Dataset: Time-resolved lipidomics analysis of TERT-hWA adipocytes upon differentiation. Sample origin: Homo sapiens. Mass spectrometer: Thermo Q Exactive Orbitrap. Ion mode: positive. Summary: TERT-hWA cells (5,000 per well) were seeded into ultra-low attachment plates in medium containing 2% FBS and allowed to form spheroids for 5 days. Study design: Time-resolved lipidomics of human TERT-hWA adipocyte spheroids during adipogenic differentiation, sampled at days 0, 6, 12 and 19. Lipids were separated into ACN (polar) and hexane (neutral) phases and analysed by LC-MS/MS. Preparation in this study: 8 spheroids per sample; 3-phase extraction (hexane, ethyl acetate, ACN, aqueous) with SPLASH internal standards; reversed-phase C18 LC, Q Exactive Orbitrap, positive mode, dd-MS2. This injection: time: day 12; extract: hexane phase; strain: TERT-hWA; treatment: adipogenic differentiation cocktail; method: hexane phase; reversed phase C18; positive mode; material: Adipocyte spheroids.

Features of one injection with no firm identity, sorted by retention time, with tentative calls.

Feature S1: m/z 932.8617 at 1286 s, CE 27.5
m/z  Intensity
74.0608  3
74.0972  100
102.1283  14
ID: The ion is C59H114NO6+. Class: Glycerolipids. This scan alone may not settle the call. (p = 0.94)

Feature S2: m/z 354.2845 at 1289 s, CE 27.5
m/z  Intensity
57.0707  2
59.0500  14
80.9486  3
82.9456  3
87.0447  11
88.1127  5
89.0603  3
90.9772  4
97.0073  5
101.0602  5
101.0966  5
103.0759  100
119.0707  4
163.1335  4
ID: [M+NH4]+ of C17H36O6; best candidate, uncertain: CCCCOCCOCCOCOCCOCCOCCCC. (p = 0.60).
Chance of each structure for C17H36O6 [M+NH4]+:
CCCCOCCOCCOCOCCOCCOCCCC: 60%
none of these: 40%
Peak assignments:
m/z 103.0759 C5H11O2+
m/z 101.0966 C6H13O+
m/z 101.0602 C5H9O2+
m/z 87.0447 C4H7O2+
m/z 59.0500 C3H7O+

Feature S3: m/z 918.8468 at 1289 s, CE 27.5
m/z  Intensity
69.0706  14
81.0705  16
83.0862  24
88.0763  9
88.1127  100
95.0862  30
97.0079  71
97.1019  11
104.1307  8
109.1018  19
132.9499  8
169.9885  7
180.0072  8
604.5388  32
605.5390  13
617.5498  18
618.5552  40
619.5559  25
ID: Best ion formula, uncertain: C58H112NO6+. This scan alone may not settle the call. (p = 0.69).
Peak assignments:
m/z 619.5559 C39H73NO4+•
m/z 605.5390 C38H71NO4+•
m/z 109.1018 C8H13+
m/z 97.1019 C7H13+
m/z 95.0862 C7H11+
m/z 83.0862 C6H11+
m/z 81.0705 C6H9+
m/z 69.0706 C5H9+

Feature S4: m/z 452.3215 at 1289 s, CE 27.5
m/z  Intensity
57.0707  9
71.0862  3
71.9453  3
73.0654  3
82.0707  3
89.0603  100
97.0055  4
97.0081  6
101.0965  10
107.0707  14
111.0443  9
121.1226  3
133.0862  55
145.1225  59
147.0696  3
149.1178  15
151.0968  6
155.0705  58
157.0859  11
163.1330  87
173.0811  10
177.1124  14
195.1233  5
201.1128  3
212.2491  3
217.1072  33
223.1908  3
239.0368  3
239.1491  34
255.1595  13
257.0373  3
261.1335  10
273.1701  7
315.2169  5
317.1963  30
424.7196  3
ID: [M+NH4]+ of C22H42O8, probably Bis[2-(2-butoxyethoxy)ethyl] hexandioate, CCCCOCCOCCOC(=O)CCCCC(=O)OCCOCCOCCCC. (p = 0.72).
Chance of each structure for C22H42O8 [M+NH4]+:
Bis[2-(2-butoxyethoxy)ethyl] hexandioate, CCCCOCCOCCOC(=O)CCCCC(=O)OCCOCCOCCCC: 72%
none of these: 28%
Peak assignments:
m/z 239.1491 C10H23O6+
m/z 217.1072 C10H17O5+
m/z 195.1233 C8H19O5+
m/z 177.1124 C8H17O4+
m/z 173.0811 C8H13O4+
m/z 163.1330 C8H19O3+ (*OCCOCCOCCCC)
m/z 157.0859 C8H13O3+
m/z 155.0705 C8H11O3+
m/z 151.0968 C6H15O4+
m/z 149.1178 C7H17O3+
m/z 145.1225 C8H17O2+ (*CCOCCOCCCC)
m/z 133.0862 C6H13O3+
m/z 111.0443 C6H7O2+
m/z 107.0707 C4H11O3+
m/z 101.0965 C6H13O+ (*CCOCCCC)
m/z 89.0603 C4H9O2+
m/z 57.0707 C4H9+ (*CCCC)

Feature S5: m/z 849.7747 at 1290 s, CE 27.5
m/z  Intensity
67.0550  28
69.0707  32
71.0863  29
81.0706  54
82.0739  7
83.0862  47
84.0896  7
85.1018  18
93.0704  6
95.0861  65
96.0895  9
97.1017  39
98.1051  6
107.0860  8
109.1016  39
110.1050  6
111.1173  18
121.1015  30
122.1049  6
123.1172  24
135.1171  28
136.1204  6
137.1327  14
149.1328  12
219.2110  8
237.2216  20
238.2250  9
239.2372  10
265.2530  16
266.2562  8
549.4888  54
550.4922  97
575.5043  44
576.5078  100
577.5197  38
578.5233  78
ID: The ion is C53H102NO6+. What was isolated is the M+1 isotope of that ion. (p = 0.97)

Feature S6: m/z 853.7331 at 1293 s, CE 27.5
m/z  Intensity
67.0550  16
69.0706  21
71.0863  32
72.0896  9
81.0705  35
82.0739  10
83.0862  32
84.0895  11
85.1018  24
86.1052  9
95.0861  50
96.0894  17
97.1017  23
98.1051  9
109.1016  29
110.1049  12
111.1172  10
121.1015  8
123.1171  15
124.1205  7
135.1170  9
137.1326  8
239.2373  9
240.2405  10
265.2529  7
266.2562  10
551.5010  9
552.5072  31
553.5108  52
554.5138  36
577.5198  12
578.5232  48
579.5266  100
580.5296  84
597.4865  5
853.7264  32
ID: By mass alone: 137.1326 C10H17+, 135.1170 C10H15+, 123.1171 C9H15+, 121.1015 C9H13+, 111.1172 C8H15+, 109.1016 C8H13+, 97.1017 C7H13+, 95.0861 C7H11+, 85.1018 C6H13+, 83.0862 C6H11+, 81.0705 C6H9+, 71.0863 C5H11+, 69.0706 C5H9+, 67.0550 C5H7+. The spectrum may be mixed.

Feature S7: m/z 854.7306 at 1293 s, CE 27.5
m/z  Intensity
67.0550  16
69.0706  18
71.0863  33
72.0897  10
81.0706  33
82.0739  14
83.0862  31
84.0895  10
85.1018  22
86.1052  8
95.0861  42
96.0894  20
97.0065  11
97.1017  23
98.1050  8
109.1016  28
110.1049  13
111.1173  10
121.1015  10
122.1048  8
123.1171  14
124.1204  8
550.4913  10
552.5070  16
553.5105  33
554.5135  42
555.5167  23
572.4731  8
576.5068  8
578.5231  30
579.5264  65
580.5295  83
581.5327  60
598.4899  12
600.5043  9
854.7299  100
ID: The ion is C53H98NaO6+. What was isolated is the M+1 isotope of that ion. The spectrum may be mixed.

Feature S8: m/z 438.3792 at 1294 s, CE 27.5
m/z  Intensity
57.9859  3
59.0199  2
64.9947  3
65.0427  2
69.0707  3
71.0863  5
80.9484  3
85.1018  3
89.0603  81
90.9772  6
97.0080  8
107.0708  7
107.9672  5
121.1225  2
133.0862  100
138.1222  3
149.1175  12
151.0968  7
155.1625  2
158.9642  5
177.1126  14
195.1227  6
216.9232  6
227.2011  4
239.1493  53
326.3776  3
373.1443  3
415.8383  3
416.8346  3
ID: Ion C23H52NO6+, likely [M+NH4]+ of C23H48O6; structure open. Class: Organooxygen compounds. (p = 0.87).
Chance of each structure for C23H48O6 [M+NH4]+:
2-[2-[2-[2-(2-tridecoxyethoxy)ethoxy]ethoxy]ethoxy]ethanol, CCCCCCCCCCCCCOCCOCCOCCOCCOCCO: 13%
CCCCCCCCCCCC(C)OCCOCCOCCOCCOCCO (in silico): 8%
CCCCCCCC(CCCCC)OCCOCCOCCOCCOCCO: 3%
none of these: 76%
Peak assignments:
m/z 239.1493 C10H23O6+
m/z 227.2011 C14H27O2+
m/z 195.1227 C8H19O5+
m/z 151.0968 C6H15O4+
m/z 149.1175 C7H17O3+
m/z 107.0708 C4H11O3+
m/z 71.0863 C5H11+
